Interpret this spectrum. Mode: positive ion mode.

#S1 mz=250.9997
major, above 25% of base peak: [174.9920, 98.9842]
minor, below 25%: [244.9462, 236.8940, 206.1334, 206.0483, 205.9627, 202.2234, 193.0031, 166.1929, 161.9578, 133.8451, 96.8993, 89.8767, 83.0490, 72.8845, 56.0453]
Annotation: Best ion formula, uncertain: C6H14Cl2O4P+. Retention time: 15.6 min.
Chance of each structure for C6H13Cl2O4P [M+H]+: Bis-(1-chloro-2-propyl) phosphate, CC(CCl)OP(=O)(O)OC(C)CCl, p=0.29; not listed, p=0.71
Annotated peaks: m/z 83.0490 C5H7O+ loss of CH7Cl2O3P

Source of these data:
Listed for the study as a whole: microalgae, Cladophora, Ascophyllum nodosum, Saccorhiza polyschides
MS platform: LTQ Orbitrap
Sample metadata: strain: CCAP 66-21A; material: microalgal culture extract; extract: ethyl acetate
Project: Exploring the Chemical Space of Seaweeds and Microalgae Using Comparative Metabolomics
